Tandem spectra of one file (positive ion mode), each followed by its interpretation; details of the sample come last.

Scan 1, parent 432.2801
main peaks (> 25 %) at m/z 133.086 [C6H13O3+ (piece *CCOCCOCCO)] 89.060 [C4H9O2+ (piece *CCOCCO)].
other peaks (≤ 25 %) at m/z 416.258 415.254 [C18H39O10+ (NH3 lost)] 371.228 327.202 283.174 221.139 177.112 [C8H17O4+ (piece *CCOCCOCCOCCO)] 134.089 131.070 107.070 90.063 87.044 [C4H7O2+] 73.065.
Identity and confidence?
[M+NH4]+ of C18H38O10, probably Nonaethylene glycol, OCCOCCOCCOCCOCCOCCOCCOCCOCCO. Likely class: Organooxygen compounds. (p = 0.88). Observed at 158 s.
Possible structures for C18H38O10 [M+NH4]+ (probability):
- Nonaethylene glycol, OCCOCCOCCOCCOCCOCCOCCOCCOCCO (0.88)
- something else (0.12)

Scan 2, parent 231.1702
main peaks (> 25 %) at m/z 72.081 [C4H10N+].
other peaks (≤ 25 %) at m/z 231.172 [precursor] 214.180 196.170 179.840 132.102 [C6H14NO2+ (C5H9NO lost)] 130.086 [C6H12NO2+] 114.128 [C7H16N+] 112.076 [C6H10NO+] 109.920 101.060 [C5H9O2+] 100.076 88.076 86.097 [C5H12N+] 84.960 84.081 [C5H10N+] 83.049 55.055 [C4H7+].
Identity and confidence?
Likely formula C11H22N2O3 ([M+H]+, ion C11H23N2O3+). Likely class: Carboxylic acids and derivatives. (p = 0.99). Observed at 159 s.
Possible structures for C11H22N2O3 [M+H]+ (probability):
- Valylleucine, CC(C)CC(NC(=O)C(N)C(C)C)C(=O)O (0.12)
- ValylIsoleucine, CCC(C)C(NC(=O)C(N)C(C)C)C(=O)O (0.07)
- something else (0.81)

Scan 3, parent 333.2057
main peaks (> 25 %) at m/z 333.207 [precursor] 315.195 [C20H27O3+ (H2O lost)] 297.112 279.101 269.190 [C19H25O+ (CH2O2 + H2O lost)] 187.075 [C12H11O2+] 149.060 [C9H9O2+] 123.044 [C7H7O2+].
other peaks (≤ 25 %) at m/z 297.219 251.180 [C19H23+ (CH6O4 lost)] 241.196 [C18H25+ (C2H4O4 lost)] 205.087 [C12H13O3+] 179.070 [C10H11O3+] 173.129 149.096 [C10H13O+] 145.065 [C10H9O+] 119.086 [C9H11+] 86.097.
What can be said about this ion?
Likely formula C20H28O4 ([M+H]+, ion C20H29O4+). (p = 0.82). Observed at 160 s.
Possible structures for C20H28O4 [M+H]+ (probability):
- CC1(C=O)CCCC2(C)C1CCC13C=C(C(=O)O)C(C1)C(O)CC32 (0.07)
- C=C1C(=O)C23CCC4C(C)(C(=O)O)CCCC4(C)C2C(O)CC1C3 (0.06)
- 9-Hydroxy-15-oxokaur-16-en-19-oic acid, C=C1C(=O)C23CCC4C(C)(C(=O)O)CCCC4(C)C2(O)CCC1C3 (0.06)
- C=C1C(=O)C23CCC4C(C)(C(=O)O)CCCC4(C)C2CCC1(O)C3 (0.05)
- something else (0.76)

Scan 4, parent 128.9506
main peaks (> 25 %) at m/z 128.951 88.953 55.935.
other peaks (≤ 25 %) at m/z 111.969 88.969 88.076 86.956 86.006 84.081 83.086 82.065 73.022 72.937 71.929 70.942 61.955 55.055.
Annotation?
Probably not a sample metabolite as such: iron adduct ion, FeC2H3NO2+. A better scan would help confirm this. (p = 0.95). Observed at 160 s.

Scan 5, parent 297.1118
main peaks (> 25 %) at m/z 297.112 [precursor] 279.101 [C18H15O3+ (H2O lost)] 250.938 232.928 187.075 [C12H11O2+] 149.060 [C9H9O2+] 123.044 [C7H7O2+].
other peaks (≤ 25 %) at m/z 251.179 217.159 214.919 195.118 176.940 163.077 161.059 [C10H9O2+] 145.065 [C10H9O+] 125.097 107.086 [C8H11+] 84.960.
What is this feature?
Likely formula C18H16O4 ([M+H]+, ion C18H17O4+). A better scan would help confirm this. (p = 0.84). Observed at 161 s.
Possible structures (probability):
- Oc1cc(O)cc(C=CC=CC=Cc2cc(O)cc(O)c2)c1 as [M+H]+ (0.27)
- 4'-Hydroxyenterolactone, O=C1OCC(Cc2ccc(O)c(O)c2)C1Cc1cccc(O)c1 as [M+H-H2O]+ (0.03)
- something else (0.70)

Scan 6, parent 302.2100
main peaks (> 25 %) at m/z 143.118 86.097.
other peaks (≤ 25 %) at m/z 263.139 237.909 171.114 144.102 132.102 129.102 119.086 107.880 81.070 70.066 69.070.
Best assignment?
Low-mass fragments fit 144.102 C7H14NO2+, 86.097 C5H12N+, 70.066 C4H8N+, 69.070 C5H9+. Possible markers: 86.097 (leucine or isoleucine immonium), 70.066 (proline immonium). No confident formula. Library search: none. Observed at 161 s.

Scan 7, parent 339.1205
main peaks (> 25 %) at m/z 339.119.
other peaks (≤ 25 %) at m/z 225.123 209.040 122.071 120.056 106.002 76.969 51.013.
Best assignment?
Ion formula probably C18H20NaO5+. This ion alone may not settle the call. Observed at 162 s.

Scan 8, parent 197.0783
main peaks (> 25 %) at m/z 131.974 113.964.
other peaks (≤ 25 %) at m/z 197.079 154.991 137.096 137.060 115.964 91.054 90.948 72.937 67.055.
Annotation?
Reads as inorganic or metal-containing ion. (p = 0.80). Observed at 162 s.

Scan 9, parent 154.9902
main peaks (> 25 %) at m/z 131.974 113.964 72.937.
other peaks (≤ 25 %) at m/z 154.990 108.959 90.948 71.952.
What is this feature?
Reads as inorganic or metal-containing ion. (p = 0.80). Observed at 163 s.

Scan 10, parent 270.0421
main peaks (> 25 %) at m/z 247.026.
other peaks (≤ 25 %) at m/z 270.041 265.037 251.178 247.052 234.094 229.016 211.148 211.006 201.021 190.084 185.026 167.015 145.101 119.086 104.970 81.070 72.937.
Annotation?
Probably not a sample metabolite as such: iron adduct ion, FeC10H16NO4+. (p = 0.66). Observed at 163 s.

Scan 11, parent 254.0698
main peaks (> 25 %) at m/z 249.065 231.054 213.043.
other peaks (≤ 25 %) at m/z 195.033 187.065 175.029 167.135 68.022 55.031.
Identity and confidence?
Reads as metal adduct ion. (p = 0.73). Observed at 163 s.

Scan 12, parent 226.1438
main peaks (> 25 %) at m/z 194.118 [C11H16NO2+ (CH4O lost)].
other peaks (≤ 25 %) at m/z 226.144 [precursor] 195.121 166.123 [C10H16NO+ (C2H4O2 lost)] 152.108 [C9H14NO+ (C3H6O2 lost)] 138.128 [C9H16N+ (C3H4O3 lost)] 126.091 [C7H12NO+] 124.112 [C8H14N+] 124.076 98.060 [C5H8NO+] 97.101 [C7H13+] 97.065 90.977 86.097 83.086 [C6H11+] 69.070 60.045 55.055 [C4H7+].
Annotation?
Likely formula C12H19NO3 ([M+H]+, ion C12H20NO3+). (p = 0.88). Observed at 163 s.

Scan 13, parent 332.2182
main peaks (> 25 %) at m/z 173.129 [C8H17N2O2+] 86.097 [C5H12N+].
other peaks (≤ 25 %) at m/z 287.201 269.190 245.186 233.119 219.134 201.124 [C9H17N2O3+] 174.132 145.101 132.102 [C6H14NO2+] 128.107 118.952 87.056 [C3H7N2O+] 60.045 [C2H6NO+].
Identity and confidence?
[M+H]+ of C15H29N3O5; a weak lead is Ser-Ile-Leu, CCC(C)C(NC(=O)C(N)CO)C(=O)NC(CC(C)C)C(=O)O or something close to it. Likely class: Carboxylic acids and derivatives. (p = 0.51). Observed at 164 s.
Possible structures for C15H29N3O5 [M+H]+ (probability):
- Ser-Ile-Ile, CCC(C)C(NC(=O)C(NC(=O)C(N)CO)C(C)CC)C(=O)O (0.16)
- Ser-Ile-Leu, CCC(C)C(NC(=O)C(N)CO)C(=O)NC(CC(C)C)C(=O)O (0.10)
- Ser-Leu-Leu, CC(C)CC(NC(=O)C(CC(C)C)NC(=O)C(N)CO)C(=O)O (0.04)
- Ser-Leu-Ile, CCC(C)C(NC(=O)C(CC(C)C)NC(=O)C(N)CO)C(=O)O (0.04)
- something else (0.66)

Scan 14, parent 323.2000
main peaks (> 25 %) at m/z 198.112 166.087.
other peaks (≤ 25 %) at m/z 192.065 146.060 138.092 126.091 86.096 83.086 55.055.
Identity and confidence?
Low-mass fragments fit 86.096 C5H12N+, 83.086 C6H11+. No confident formula. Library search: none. Observed at 165 s.

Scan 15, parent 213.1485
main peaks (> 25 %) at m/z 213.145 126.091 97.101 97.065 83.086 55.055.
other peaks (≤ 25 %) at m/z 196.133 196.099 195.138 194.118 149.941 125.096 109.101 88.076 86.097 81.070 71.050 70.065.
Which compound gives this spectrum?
Neutral losses: H2O to 195.138. Low-mass fragments fit 125.096 C8H13O+, 109.101 C8H13+, 97.101 C7H13+, 97.065 C6H9O+, 83.086 C6H11+, 81.070 C6H9+, 71.050 C4H7O+, 55.055 C4H7+. No confident formula. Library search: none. Observed at 165 s.

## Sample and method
Species: Rattus norvegicus
Acquired on: Q Exactive
Preparation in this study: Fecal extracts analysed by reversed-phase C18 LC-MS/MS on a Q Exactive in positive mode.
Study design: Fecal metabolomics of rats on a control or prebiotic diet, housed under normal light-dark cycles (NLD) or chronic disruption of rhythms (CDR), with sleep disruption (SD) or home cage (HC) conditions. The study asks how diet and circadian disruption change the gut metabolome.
Treatment: control diet
Material: feces
Setting: chronic disruption of rhythms
Project: ONR Primary - Rat - fecal
Keywords: ONR, Stool, metabolomics, sleep, GNPS
Repository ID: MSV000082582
